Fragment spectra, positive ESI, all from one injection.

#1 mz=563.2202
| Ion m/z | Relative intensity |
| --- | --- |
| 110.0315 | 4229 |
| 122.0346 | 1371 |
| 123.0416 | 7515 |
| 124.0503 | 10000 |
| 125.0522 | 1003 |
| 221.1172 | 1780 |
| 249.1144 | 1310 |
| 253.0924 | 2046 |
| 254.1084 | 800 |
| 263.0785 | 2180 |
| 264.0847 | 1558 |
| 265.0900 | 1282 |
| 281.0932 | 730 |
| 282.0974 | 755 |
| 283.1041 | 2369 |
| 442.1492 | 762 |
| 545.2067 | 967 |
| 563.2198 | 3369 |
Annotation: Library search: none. Formula: undetermined. Small ions: 124.0503 C5H6N3O+, 122.0346 C5H4N3O+. RT = 127 s

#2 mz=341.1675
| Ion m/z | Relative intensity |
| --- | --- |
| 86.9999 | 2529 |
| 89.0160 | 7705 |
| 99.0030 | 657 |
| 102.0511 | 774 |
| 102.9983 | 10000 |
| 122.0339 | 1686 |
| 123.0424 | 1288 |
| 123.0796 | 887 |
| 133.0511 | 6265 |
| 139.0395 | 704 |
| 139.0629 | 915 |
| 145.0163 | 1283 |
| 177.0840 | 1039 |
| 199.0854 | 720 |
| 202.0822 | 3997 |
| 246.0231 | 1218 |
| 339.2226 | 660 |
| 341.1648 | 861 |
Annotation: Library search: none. Formula: undetermined. Small ions: 139.0395 C7H7O3+, 133.0511 C6H5N4+. RT = 137 s

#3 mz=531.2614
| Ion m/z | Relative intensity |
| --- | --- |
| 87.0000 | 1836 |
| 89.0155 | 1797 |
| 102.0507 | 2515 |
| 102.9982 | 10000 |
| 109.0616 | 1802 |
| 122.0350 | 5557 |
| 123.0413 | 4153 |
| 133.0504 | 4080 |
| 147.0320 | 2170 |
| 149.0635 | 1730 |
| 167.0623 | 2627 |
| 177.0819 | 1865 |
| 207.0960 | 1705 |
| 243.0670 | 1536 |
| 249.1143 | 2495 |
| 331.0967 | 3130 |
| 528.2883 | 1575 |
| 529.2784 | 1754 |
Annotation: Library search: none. Formula: undetermined. Small ions: 122.0350 C5H4N3O+. RT = 149 s

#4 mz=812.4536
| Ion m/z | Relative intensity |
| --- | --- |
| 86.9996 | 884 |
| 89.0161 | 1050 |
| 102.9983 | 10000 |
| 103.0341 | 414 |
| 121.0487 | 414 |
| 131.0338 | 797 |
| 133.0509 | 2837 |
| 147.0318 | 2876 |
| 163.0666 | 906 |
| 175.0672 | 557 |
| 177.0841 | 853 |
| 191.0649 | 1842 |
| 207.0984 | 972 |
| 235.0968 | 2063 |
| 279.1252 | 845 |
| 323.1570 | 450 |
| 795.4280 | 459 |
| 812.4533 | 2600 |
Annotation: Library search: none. Formula: undetermined. Small ions: 133.0509 C6H5N4+, 131.0338 C5H7O4+. RT = 153 s

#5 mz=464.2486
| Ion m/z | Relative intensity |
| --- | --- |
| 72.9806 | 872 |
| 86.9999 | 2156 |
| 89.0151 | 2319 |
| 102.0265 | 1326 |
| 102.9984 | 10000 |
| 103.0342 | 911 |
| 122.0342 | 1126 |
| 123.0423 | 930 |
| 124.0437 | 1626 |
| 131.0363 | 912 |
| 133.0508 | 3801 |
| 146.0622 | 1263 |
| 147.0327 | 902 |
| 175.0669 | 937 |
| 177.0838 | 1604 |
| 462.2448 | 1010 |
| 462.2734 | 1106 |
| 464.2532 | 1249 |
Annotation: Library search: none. Formula: undetermined. Small ions: 133.0508 C6H5N4+. RT = 155 s

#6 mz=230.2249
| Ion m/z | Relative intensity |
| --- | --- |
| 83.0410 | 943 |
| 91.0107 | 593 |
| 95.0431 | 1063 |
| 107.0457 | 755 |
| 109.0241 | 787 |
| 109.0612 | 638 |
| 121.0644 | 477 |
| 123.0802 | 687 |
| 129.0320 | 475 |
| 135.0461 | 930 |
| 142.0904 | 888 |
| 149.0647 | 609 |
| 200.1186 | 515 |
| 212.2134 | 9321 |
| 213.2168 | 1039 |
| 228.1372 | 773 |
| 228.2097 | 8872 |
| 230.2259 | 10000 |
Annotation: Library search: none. Formula: undetermined. Precursor loses H2O to 212.2134. RT = 156 s

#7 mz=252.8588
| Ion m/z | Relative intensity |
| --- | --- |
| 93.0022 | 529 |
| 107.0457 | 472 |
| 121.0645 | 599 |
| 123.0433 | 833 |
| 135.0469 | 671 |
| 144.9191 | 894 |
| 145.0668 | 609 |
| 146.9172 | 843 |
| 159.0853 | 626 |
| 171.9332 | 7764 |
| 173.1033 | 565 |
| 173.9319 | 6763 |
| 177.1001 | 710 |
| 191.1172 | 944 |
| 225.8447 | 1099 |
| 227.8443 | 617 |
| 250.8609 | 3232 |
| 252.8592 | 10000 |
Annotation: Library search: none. Formula: undetermined. RT = 162 s

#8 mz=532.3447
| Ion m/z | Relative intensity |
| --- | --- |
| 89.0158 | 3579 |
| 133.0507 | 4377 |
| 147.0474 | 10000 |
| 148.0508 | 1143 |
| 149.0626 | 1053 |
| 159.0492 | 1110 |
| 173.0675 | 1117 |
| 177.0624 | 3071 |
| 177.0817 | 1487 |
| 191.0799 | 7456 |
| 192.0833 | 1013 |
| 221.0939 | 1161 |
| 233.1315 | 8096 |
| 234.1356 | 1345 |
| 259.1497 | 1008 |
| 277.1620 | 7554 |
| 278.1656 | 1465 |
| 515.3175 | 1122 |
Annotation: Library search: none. Formula: undetermined. Precursor loses NH3 to 515.3175. Small ions: 133.0507 C6H5N4+. RT = 186 s

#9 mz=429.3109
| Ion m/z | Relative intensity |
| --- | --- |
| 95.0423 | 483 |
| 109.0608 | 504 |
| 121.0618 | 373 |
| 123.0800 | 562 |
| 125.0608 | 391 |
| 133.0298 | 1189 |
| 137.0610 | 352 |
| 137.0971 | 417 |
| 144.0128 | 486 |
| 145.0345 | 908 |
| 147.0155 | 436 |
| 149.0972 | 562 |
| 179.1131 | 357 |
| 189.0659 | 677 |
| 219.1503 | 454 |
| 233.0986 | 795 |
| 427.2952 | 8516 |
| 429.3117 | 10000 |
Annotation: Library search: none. Candidate ion formulas, none certain: C26H41N2O3+ (score 0.45, explains 32%). Small ions: 123.0800 C8H11O+. RT = 225 s

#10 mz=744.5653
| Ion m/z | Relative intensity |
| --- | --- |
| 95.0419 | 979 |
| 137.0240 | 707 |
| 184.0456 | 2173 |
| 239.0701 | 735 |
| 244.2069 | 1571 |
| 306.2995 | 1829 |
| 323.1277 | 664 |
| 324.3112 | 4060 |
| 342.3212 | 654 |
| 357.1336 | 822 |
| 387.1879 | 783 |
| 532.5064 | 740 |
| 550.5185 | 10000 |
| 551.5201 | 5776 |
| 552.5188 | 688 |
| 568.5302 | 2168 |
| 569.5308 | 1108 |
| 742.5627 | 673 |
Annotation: Tentative composition C41H78NO10+. (p = 0.58). RT = 292 s.
Peak assignments: 137.0240 C7H5O3+; 184.0456 C4H10NO7+; 239.0701 C15H11O3+; 244.2069 C17H26N+; 323.1277 C20H19O4+; 550.5185 C35H68NO3+; 551.5201 C39H67O+; 568.5302 C35H70NO4+; 569.5308 C39H69O2+

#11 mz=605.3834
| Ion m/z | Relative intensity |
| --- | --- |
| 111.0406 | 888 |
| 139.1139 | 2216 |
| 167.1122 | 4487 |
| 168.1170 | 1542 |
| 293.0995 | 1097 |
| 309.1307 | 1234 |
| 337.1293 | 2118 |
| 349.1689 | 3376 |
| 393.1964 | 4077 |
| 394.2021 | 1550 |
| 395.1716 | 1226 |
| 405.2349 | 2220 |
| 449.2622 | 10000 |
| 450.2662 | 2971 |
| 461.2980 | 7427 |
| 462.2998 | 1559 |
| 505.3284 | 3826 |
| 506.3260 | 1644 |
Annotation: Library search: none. Formula: undetermined. RT = 319 s

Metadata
Organism or sample type: Pseudo-nitzschia multistriata
MS platform: impact HD
Run details: extract: methanol; C18 solid phase extraction; material: culture supernatant (exometabolome)
Dataset: Pseudo-nitzschia multistriata
